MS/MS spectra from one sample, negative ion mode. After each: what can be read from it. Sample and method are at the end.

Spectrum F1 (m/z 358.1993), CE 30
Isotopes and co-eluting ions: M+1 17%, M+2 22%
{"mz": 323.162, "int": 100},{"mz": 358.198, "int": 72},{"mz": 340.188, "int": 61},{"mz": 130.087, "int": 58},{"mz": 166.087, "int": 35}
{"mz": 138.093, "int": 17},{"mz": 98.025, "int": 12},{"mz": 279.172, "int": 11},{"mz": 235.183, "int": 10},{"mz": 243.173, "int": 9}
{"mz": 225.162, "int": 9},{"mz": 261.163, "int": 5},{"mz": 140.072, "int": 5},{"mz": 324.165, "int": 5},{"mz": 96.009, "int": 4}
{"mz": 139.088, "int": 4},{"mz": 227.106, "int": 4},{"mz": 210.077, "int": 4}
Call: [M-H]- of C16H29N3O6; a weak lead is Asp-Ile-Leu, CCC(C)C(NC(=O)C(N)CC(=O)O)C(=O)NC(CC(C)C)C(=O)O or something close to it. Likely class: Polypeptides. Retention 401 s.
Peak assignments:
m/z 358.198 precursor
m/z 340.188 C16H26N3O5- (loss of H2O)
m/z 323.162 C16H23N2O5- (loss of H2O + NH3)
m/z 279.172 C15H23N2O3- (loss of CH5NO3)
m/z 166.087 C9H12NO2-
m/z 140.072 C7H10NO2-
m/z 139.088 C7H11N2O-
m/z 138.093 C8H12NO-
m/z 130.087 C6H12NO2-
m/z 98.025 C4H4NO2-
m/z 96.009 C4H2NO2-
Structure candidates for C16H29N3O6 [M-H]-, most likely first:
Asp-Ile-Leu, CCC(C)C(NC(=O)C(N)CC(=O)O)C(=O)NC(CC(C)C)C(=O)O 0.09
Asp-Ile-Ile, CCC(C)C(NC(=O)C(NC(=O)C(N)CC(=O)O)C(C)CC)C(=O)O 0.06
Asp-Leu-Ile, CCC(C)C(NC(=O)C(CC(C)C)NC(=O)C(N)CC(=O)O)C(=O)O 0.06
something else 0.79

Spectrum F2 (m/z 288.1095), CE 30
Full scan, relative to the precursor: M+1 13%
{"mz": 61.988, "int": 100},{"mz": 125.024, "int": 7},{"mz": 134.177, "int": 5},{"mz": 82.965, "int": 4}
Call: Ion formula probably C12H18NO7-. Retention 393 s.
Peak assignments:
m/z 125.024 C6H5O3-

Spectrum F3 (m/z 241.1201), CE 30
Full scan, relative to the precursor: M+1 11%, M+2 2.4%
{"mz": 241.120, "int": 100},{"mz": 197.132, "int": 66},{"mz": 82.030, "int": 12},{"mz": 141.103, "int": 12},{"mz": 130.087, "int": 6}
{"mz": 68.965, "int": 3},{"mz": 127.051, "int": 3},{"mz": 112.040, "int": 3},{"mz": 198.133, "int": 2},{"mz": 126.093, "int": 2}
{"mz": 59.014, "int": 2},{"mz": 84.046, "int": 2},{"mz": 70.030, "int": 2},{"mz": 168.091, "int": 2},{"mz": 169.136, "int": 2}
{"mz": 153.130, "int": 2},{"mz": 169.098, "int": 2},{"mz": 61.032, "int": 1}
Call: By mass alone: 141.103 C7H13N2O-, 130.087 C6H12NO2-, 82.030 C4H4NO-. No formula scored well. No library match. Retention 363 s.

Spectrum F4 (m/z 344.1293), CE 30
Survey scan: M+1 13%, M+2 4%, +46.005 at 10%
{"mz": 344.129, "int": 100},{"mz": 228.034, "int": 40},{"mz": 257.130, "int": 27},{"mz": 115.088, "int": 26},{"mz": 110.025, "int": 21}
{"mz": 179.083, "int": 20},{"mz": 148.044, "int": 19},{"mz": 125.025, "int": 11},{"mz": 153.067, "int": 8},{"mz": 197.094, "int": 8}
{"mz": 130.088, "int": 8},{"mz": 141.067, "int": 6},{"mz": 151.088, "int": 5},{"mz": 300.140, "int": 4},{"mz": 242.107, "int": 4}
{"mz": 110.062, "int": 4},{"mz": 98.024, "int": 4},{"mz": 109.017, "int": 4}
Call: Mass differences fit CO2 to 300.140. By mass alone: 153.067 C7H9N2O2-, 151.088 C8H11N2O-, 141.067 C6H9N2O2-, 130.088 C6H12NO2-, 125.025 C6H5O3-, 115.088 C5H11N2O-, 110.062 C6H8NO-, 110.025 C5H4NO2-, 98.024 C4H4NO2-. No formula scored well. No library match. Retention 380 s.

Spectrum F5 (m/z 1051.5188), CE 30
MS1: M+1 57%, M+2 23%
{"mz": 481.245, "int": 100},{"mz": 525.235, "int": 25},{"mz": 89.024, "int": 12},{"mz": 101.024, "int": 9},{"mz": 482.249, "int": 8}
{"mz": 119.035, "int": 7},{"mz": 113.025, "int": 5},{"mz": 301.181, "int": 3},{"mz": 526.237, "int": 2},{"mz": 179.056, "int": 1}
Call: By mass alone: 119.035 C4H7O4-, 113.025 C5H5O3-, 101.024 C4H5O3-, 89.024 C3H5O3-. No formula scored well. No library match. Retention 402 s.

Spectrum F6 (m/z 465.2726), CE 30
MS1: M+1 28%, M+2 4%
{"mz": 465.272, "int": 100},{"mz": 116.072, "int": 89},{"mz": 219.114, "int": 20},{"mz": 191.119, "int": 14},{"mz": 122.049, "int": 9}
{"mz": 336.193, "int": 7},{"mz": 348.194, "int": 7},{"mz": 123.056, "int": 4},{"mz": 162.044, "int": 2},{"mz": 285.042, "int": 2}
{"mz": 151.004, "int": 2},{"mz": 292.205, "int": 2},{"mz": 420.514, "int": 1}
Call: Ion formula probably C23H37N4O6-. Retention 385 s.
Peak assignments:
m/z 465.272 precursor
m/z 348.194 C18H26N3O4-
m/z 336.193 C17H26N3O4-
m/z 219.114 C12H15N2O2-
m/z 191.119 C11H15N2O-
m/z 123.056 C6H7N2O-
m/z 116.072 C5H10NO2-

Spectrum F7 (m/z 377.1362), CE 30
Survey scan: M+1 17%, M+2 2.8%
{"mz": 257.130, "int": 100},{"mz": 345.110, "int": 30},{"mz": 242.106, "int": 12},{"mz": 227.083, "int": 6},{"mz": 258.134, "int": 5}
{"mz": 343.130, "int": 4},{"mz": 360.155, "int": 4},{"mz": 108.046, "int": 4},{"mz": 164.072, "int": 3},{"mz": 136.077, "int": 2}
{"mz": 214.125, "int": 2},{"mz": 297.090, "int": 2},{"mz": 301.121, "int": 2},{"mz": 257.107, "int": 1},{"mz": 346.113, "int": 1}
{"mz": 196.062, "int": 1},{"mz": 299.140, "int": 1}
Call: Ion formula probably C18H21N2O7-. Retention 380 s.
Peak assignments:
m/z 345.110 C17H17N2O6- (loss of CH4O)
m/z 257.130 C15H17N2O2-
m/z 242.106 C14H14N2O2-•
m/z 227.083 C13H11N2O2-

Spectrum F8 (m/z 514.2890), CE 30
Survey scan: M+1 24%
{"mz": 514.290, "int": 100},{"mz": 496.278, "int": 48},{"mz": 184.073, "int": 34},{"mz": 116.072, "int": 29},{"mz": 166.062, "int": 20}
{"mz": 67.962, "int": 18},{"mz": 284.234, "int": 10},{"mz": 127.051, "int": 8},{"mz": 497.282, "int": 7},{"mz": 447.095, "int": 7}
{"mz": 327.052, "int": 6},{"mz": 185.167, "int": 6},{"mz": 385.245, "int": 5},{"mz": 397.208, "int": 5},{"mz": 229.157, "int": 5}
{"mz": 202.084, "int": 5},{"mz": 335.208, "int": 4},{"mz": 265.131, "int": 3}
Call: Mass differences fit H2O to 496.278, C5H7NO3 to 385.245. By mass alone: 127.051 C5H7N2O2-, 116.072 C5H10NO2-. No formula scored well. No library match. Retention 393 s.

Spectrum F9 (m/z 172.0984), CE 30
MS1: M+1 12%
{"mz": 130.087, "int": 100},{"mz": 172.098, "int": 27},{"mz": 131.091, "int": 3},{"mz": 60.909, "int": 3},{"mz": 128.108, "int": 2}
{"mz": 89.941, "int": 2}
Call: [M-H]- of C8H15NO3; a weak lead is N-acetyl-l-leucine, CC(=O)NC(CC(C)C)C(=O)O or something close to it. Likely class: Carboxylic acids and derivatives. Retention 392 s.
Peak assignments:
m/z 172.098 precursor
m/z 130.087 C6H12NO2- (loss of C2H2O)
Structure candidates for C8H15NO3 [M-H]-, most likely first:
N-acetyl-l-leucine, CC(=O)NC(CC(C)C)C(=O)O 0.52
N-Acetyl-allo-isoleucine, CCC(C)C(NC(C)=O)C(=O)O 0.19
something else 0.29

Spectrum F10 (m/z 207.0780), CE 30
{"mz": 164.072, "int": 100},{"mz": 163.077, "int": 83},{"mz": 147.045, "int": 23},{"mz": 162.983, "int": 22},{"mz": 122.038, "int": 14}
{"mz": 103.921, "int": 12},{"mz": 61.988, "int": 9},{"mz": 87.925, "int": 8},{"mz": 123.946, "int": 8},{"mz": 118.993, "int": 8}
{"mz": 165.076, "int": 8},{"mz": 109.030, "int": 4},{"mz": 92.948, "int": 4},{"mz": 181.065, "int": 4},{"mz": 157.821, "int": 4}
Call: [M-H]- of C10H12N2O3; best candidate, uncertain: N-carbamoylphenylalanine, NC(=O)NC(Cc1ccccc1)C(=O)O. Likely class: Carboxylic acids and derivatives. The spectrum may be mixed. Retention 386 s.
Peak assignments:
m/z 164.072 C9H10NO2- (loss of HNCO)
m/z 147.045 C9H7O2- (loss of CH4N2O)
m/z 122.038 C7H6O2-•
m/z 109.030 C6H5O2- (loss of C4H6N2O)
Structure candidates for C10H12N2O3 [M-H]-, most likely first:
N-carbamoylphenylalanine, NC(=O)NC(Cc1ccccc1)C(=O)O 0.65
something else 0.35

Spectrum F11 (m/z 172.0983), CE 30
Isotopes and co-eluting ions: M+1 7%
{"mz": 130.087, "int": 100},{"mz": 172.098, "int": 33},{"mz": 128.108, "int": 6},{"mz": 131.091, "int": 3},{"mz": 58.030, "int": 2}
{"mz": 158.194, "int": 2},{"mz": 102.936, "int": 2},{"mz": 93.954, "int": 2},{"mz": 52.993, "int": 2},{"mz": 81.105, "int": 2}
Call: [M-H]- of C8H15NO3; a weak lead is N-acetyl-l-leucine, CC(=O)NC(CC(C)C)C(=O)O or something close to it. Likely class: Carboxylic acids and derivatives. Retention 360 s.
Peak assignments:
m/z 172.098 precursor
m/z 130.087 C6H12NO2- (loss of C2H2O)
m/z 128.108 C7H14NO- (loss of CO2)
Structure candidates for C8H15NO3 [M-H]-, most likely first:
N-acetyl-l-leucine, CC(=O)NC(CC(C)C)C(=O)O 0.52
N-Acetyl-allo-isoleucine, CCC(C)C(NC(C)=O)C(=O)O 0.19
something else 0.29

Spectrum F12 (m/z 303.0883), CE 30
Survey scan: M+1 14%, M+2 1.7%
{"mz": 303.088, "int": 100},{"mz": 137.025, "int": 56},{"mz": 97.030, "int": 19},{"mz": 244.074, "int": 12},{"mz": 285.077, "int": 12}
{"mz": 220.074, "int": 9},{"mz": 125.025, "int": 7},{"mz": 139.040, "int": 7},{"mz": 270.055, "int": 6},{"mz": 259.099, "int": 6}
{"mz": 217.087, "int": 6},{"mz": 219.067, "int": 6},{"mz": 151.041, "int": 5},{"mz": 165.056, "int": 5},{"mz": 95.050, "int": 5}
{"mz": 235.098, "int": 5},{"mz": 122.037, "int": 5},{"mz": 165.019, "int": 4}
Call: [M-H]- of C16H16O6; a weak lead is Symplocosidin, COc1cc(C2Oc3cc(O)cc(O)c3CC2O)ccc1O or something close to it. Retention 376 s.
Peak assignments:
m/z 303.088 precursor
m/z 285.077 C16H13O5- (loss of H2O)
m/z 244.074 C14H12O4-•
m/z 220.074 C12H12O4-•
m/z 219.067 C12H11O4- (loss of C4H4O2)
m/z 217.087 C13H13O3- (loss of C3H2O3)
m/z 165.056 C9H9O3-
m/z 165.019 C8H5O4-
m/z 151.041 C8H7O3-
m/z 139.040 C7H7O3-
m/z 137.025 C7H5O3-
m/z 125.025 C6H5O3-
m/z 97.030 C5H5O2-
m/z 95.050 C6H7O-
Structure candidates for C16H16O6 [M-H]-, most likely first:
Symplocosidin, COc1cc(C2Oc3cc(O)cc(O)c3CC2O)ccc1O 0.17
4'-O-Methylcatechin, COc1ccc(C2Oc3cc(O)cc(O)c3CC2O)cc1O 0.17
something else 0.66

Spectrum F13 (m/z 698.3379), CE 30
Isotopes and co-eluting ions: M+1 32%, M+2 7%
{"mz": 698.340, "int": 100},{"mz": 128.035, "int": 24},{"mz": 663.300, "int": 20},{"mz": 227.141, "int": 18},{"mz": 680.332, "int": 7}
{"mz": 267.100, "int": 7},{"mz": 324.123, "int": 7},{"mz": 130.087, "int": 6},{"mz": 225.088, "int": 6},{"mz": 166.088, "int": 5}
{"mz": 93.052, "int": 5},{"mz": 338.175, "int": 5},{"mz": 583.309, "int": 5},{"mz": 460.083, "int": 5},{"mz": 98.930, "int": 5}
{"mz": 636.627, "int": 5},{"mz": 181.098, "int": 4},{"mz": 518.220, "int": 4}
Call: Mass differences fit H2O + NH3 to 663.300. By mass alone: 166.088 C9H12NO2-, 130.087 C6H12NO2-, 128.035 C5H6NO3-. No formula scored well. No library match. Retention 398 s.

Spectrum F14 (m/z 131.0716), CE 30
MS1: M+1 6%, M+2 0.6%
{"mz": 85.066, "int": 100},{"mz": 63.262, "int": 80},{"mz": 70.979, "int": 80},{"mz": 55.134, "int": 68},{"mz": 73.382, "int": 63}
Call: Composition C6H11O3-; not identified further. This scan alone may not settle the call. Some main peaks are unassigned, so the spectrum may be mixed. Retention 372 s.

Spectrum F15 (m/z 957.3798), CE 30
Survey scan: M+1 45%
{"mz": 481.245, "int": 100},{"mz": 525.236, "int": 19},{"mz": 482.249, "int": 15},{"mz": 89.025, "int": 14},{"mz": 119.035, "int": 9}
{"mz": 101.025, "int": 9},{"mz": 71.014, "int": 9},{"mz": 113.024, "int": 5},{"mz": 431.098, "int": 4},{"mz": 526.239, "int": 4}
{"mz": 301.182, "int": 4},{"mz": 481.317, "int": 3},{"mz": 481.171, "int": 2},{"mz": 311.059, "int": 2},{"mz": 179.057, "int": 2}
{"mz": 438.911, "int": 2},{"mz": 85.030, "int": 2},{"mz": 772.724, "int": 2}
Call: By mass alone: 119.035 C4H7O4-, 101.025 C4H5O3-, 89.025 C3H5O3-, 71.014 C3H3O2-. No formula scored well. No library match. Retention 402 s.

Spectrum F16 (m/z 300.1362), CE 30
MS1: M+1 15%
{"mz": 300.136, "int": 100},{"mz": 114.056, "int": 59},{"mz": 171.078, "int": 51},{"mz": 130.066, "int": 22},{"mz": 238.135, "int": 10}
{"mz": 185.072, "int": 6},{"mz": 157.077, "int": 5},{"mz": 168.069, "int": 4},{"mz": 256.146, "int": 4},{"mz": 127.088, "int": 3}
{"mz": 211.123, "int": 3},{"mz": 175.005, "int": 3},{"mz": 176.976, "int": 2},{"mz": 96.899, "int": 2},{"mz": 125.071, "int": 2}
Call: Likely trp-pro, NC(Cc1c[nH]c2ccccc12)C(=O)N1CCCC1C(=O)O or a close isomer (C16H19N3O3, [M-H]-). Likely class: Carboxylic acids and derivatives. Retention 367 s.
Peak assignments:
m/z 300.136 precursor
m/z 256.146 C15H18N3O- (loss of CO2)
m/z 238.135 C15H16N3- (loss of CH2O3)
m/z 185.072 C11H9N2O-
m/z 171.078 C7H11N2O3-
m/z 157.077 C10H9N2-
m/z 130.066 C9H8N-
m/z 127.088 C6H11N2O-
m/z 114.056 C5H8NO2-
Structure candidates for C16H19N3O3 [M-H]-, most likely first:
trp-pro, NC(Cc1c[nH]c2ccccc12)C(=O)N1CCCC1C(=O)O 0.87
something else 0.13

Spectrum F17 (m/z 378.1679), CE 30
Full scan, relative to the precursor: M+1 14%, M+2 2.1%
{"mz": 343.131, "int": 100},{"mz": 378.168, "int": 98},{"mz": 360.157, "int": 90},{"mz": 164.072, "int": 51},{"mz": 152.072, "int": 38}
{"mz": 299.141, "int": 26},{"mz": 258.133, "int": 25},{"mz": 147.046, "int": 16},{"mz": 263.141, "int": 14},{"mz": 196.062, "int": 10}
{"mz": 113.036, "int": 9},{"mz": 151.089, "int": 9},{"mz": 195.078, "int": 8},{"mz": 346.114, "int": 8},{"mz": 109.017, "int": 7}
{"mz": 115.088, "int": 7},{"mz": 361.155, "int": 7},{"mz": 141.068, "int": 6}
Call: [M-H]- of C18H25N3O6; a weak lead is Asp-Val-Phe, CC(C)C(NC(=O)C(N)CC(=O)O)C(=O)NC(Cc1ccccc1)C(=O)O or something close to it. Likely class: Polypeptides. Retention 381 s.
Peak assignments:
m/z 378.168 precursor
m/z 360.157 C18H22N3O5- (loss of H2O)
m/z 343.131 C18H19N2O5- (loss of H2O + NH3)
m/z 299.141 C17H19N2O3- (loss of CH5NO3)
m/z 263.141 C14H19N2O3-
m/z 196.062 C9H10NO4-
m/z 195.078 C9H11N2O3-
m/z 164.072 C9H10NO2-
m/z 152.072 C8H10NO2-
m/z 147.046 C9H7O2-
m/z 141.068 C6H9N2O2-
m/z 115.088 C5H11N2O-
m/z 113.036 C4H5N2O2-
Structure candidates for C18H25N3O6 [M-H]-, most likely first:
Asp-Val-Phe, CC(C)C(NC(=O)C(N)CC(=O)O)C(=O)NC(Cc1ccccc1)C(=O)O 0.64
something else 0.36

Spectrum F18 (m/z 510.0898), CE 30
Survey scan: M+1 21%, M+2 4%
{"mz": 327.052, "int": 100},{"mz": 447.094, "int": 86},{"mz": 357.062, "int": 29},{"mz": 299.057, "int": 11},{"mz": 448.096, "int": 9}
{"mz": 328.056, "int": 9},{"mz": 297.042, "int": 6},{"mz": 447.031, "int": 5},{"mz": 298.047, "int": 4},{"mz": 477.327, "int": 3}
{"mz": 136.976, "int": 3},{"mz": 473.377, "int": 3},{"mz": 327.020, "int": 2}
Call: Ion formula probably C21H20NO14-. Retention 387 s.
Peak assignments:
m/z 357.062 C18H13O8-
m/z 327.052 C17H11O7-
m/z 299.057 C16H11O6-
m/z 297.042 C16H9O6-

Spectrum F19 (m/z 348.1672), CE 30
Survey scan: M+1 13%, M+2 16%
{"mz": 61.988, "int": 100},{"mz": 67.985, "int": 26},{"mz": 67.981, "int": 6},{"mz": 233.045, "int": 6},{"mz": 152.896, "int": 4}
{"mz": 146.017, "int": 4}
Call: Composition C15H26NO8-; not identified further. This scan alone may not settle the call. Retention 361 s.

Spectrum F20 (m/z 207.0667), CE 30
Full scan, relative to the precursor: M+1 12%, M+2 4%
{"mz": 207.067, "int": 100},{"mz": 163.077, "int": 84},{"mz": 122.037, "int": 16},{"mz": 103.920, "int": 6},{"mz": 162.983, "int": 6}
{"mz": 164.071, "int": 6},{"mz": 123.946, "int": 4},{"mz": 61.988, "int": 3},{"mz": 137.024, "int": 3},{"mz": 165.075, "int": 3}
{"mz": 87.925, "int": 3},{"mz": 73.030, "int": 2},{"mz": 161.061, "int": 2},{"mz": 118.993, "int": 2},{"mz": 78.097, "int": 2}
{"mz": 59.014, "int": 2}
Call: [M-H]- of C11H12O4, probably 5-(3,4-Dihydroxybenzyl)-4,5-dihydrofuran-2(3H)-one, O=C1CCC(Cc2ccc(O)c(O)c2)O1. Retention 389 s.
Peak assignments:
m/z 207.067 precursor
m/z 163.077 C10H11O2- (loss of CO2)
m/z 122.037 C7H6O2-•
Structure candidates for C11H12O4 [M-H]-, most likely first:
5-(3,4-Dihydroxybenzyl)-4,5-dihydrofuran-2(3H)-one, O=C1CCC(Cc2ccc(O)c(O)c2)O1 0.72
3-(3,4-dihydroxyphenyl)-5-methyloxolan-2-one, CC1CC(c2ccc(O)c(O)c2)C(=O)O1 0.04
5-[(2,3-dihydroxyphenyl)methyl]oxolan-2-one, O=C1CCC(Cc2cccc(O)c2O)O1 0.04
something else 0.20

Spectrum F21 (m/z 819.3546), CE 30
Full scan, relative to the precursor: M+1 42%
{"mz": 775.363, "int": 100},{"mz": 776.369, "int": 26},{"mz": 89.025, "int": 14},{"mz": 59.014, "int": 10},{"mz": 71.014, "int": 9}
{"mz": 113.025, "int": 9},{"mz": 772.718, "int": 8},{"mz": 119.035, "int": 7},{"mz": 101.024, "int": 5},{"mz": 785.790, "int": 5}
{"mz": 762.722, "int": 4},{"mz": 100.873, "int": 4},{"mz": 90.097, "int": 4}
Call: Mass differences fit CO2 to 775.363. By mass alone: 119.035 C4H7O4-, 113.025 C5H5O3-, 89.025 C3H5O3-, 71.014 C3H3O2-, 59.014 C2H3O2-. No formula scored well. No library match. Retention 389 s.

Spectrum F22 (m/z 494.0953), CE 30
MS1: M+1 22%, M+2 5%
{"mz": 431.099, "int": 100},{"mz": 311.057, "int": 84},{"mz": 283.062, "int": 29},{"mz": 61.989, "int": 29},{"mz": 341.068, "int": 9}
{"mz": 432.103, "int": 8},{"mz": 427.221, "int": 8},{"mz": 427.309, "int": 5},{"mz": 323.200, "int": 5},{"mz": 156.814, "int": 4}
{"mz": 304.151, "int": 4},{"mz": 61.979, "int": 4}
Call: Ion formula probably C21H20NO13-. Retention 377 s.
Peak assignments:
m/z 311.057 C17H11O6-
m/z 283.062 C16H11O5-

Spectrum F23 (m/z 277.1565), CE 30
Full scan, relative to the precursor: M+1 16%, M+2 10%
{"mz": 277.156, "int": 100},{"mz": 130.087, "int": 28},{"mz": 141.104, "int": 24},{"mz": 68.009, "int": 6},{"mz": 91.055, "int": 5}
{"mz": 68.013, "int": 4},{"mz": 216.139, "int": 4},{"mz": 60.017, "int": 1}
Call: [M-H]- of C15H22N2O3; a weak lead is H-Phe-Leu-OH, CC(C)CC(NC(=O)C(N)Cc1ccccc1)C(=O)O or something close to it. Likely class: Carboxylic acids and derivatives. Retention 371 s.
Peak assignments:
m/z 277.156 precursor
m/z 216.139 C14H18NO- (loss of CH3NO2)
m/z 141.104 C7H13N2O-
m/z 130.087 C6H12NO2-
m/z 91.055 C7H7-
m/z 68.013 C3H2NO-
Structure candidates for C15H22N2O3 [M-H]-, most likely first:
H-Phe-Leu-OH, CC(C)CC(NC(=O)C(N)Cc1ccccc1)C(=O)O 0.09
Phenylalanylisoleucine, CCC(C)C(NC(=O)C(N)Cc1ccccc1)C(=O)O 0.09
something else 0.82

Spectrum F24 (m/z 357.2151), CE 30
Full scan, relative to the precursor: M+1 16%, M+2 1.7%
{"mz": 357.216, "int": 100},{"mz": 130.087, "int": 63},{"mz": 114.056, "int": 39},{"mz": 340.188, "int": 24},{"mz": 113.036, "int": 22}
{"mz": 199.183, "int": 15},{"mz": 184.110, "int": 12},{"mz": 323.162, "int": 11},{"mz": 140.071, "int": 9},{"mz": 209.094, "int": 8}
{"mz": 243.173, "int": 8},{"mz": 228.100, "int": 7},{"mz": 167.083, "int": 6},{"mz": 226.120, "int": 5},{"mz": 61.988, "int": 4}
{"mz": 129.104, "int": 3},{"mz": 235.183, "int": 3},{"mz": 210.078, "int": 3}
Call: C16H29N4O5-; most likely C16H30N4O5 as [M-H]-. No structure assigned. Likely class: Polypeptides. Retention 385 s.
Peak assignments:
m/z 357.216 precursor
m/z 340.188 C16H26N3O5- (loss of NH3)
m/z 226.120 C10H16N3O3-
m/z 209.094 C10H13N2O3-
m/z 184.110 C8H14N3O2-
m/z 167.083 C8H11N2O2-
m/z 140.071 C7H10NO2-
m/z 130.087 C6H12NO2-
m/z 129.104 C6H13N2O-
m/z 114.056 C5H8NO2-
m/z 113.036 C4H5N2O2-
Structure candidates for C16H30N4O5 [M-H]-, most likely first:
Asn-Ile-Ile, CCC(C)C(NC(=O)C(NC(=O)C(N)CC(N)=O)C(C)CC)C(=O)O 0.06
Asn-Leu-Leu, CC(C)CC(NC(=O)C(CC(C)C)NC(=O)C(N)CC(N)=O)C(=O)O 0.06
Asn-Ile-Leu, CCC(C)C(NC(=O)C(N)CC(N)=O)C(=O)NC(CC(C)C)C(=O)O 0.05
something else 0.83

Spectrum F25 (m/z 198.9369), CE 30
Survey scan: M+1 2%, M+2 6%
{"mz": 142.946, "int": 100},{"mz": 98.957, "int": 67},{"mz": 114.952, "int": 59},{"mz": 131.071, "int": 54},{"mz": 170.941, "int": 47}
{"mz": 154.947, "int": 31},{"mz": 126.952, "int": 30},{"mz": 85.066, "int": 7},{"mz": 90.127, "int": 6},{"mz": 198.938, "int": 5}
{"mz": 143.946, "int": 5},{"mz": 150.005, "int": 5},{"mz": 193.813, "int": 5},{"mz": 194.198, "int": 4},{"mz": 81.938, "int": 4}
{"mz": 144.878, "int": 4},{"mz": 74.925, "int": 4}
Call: Reads as inorganic or metal-containing ion. Retention 366 s.

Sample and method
Acquired on: Thermo Scientific Q Exactive Plus
